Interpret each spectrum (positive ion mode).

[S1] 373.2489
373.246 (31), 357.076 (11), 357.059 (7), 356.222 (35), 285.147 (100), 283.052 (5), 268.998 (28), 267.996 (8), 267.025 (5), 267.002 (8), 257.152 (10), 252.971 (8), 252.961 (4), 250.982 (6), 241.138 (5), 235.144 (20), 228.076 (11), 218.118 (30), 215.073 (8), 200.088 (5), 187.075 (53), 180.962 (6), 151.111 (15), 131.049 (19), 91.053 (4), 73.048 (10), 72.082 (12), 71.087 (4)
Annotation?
Likely formula C22H32N2O3 ([M+H]+, ion C22H33N2O3+). RT 21.9 min.
Peak assignments: m/z 72.082 C4H10N+; m/z 131.049 C9H7O+; m/z 151.111 C10H15O+; m/z 187.075 C12H11O2+; m/z 218.118 C13H16NO2+; m/z 235.144 C13H19N2O2+; m/z 285.147 C18H21O3+ (loss of C4H12N2); m/z 356.222 C22H30NO3+ (loss of NH3); m/z 373.246 precursor

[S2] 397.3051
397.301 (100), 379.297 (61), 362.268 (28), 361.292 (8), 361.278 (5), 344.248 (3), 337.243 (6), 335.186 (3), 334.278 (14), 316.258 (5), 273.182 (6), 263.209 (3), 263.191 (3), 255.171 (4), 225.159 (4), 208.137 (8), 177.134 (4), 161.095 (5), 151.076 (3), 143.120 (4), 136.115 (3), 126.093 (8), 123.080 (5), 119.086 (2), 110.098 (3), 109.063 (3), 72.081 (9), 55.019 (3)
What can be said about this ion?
Precursor loses H2O to 379.297, H2O + NH3 to 362.268. Candidate ion formulas, none certain: C22H41N2O4+ (41% of fragment height). Top candidate: [M+H]+ of C22H40N2O4. If C22H41N2O4+: assigned ions: 379.297 C22H39N2O3+, 362.268 C22H36NO3+, 273.182 C13H25N2O4+, 255.171 C13H23N2O3+, 151.076 C9H11O2+, 123.080 C8H11O+, 119.086 C9H11+, 72.081 C4H10N+, 55.019 C3H3O+. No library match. RT 21.9 min.

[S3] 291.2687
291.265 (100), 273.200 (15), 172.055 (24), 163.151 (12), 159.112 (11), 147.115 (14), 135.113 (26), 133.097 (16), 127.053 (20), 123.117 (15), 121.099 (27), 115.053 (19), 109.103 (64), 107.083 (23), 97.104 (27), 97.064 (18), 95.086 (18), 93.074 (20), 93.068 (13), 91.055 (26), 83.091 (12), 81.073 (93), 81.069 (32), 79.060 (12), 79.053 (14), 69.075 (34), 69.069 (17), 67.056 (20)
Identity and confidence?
Fragments with one fitting formula: 123.117 C9H15+, 95.086 C7H11+, 91.055 C7H7+, 69.069 C5H9+, 67.056 C5H7+. Possible markers: 91.055 (benzyl or tropylium). Formula: undetermined. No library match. RT 21.9 min.

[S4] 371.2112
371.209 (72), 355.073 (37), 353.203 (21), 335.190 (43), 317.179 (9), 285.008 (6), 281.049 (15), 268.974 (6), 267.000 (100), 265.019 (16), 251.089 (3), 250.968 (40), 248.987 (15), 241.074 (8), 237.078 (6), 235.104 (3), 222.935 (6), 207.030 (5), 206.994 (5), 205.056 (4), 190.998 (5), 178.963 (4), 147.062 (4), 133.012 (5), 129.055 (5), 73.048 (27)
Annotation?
Precursor loses H2O to 353.203, 2 H2O to 335.190. Formula: undetermined. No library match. RT 21.9 min.

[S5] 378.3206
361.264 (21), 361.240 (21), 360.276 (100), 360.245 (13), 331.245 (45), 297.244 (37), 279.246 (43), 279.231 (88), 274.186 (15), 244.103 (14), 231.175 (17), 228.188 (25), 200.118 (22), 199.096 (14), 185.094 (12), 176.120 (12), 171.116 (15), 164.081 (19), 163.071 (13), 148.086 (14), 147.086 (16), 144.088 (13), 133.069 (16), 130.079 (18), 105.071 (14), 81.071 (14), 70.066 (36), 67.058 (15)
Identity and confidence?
Fragments with one fitting formula: 105.071 C8H9+, 81.071 C6H9+, 70.066 C4H8N+. Possible markers: 70.066 (proline immonium). Formula: undetermined. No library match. RT 21.9 min.

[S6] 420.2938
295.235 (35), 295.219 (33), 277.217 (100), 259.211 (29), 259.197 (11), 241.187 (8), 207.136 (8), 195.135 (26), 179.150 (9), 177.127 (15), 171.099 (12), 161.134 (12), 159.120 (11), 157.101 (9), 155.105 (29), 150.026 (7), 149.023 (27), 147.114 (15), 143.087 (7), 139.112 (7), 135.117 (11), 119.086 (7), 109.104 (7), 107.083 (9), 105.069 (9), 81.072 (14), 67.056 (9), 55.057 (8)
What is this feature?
Fragments with one fitting formula: 161.134 C12H17+, 157.101 C12H13+, 143.087 C11H11+, 135.117 C10H15+, 119.086 C9H11+, 67.056 C5H7+. Formula: undetermined. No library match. RT 22.0 min.

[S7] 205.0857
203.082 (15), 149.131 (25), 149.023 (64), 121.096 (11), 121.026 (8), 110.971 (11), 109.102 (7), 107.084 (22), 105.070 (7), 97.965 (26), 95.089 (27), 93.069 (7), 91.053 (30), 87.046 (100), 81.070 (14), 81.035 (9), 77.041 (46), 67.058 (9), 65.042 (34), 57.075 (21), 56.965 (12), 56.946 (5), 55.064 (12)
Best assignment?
Best ion formula, uncertain: C12H13O3+. This scan alone may not settle the call. Some main peaks are unassigned, so the spectrum may be mixed. RT 22.0 min.

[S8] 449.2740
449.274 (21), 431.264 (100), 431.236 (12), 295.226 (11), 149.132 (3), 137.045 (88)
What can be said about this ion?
Precursor loses H2O to 431.264. Candidate ion formulas, none certain: C21H38N4NaO5+ (86% of fragment height). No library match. RT 22.0 min.

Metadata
Source given for the study: vinegar
Instrument: Agilent 5977B,  TripleTOF5600
This injection: material: commercial vinegar
Project: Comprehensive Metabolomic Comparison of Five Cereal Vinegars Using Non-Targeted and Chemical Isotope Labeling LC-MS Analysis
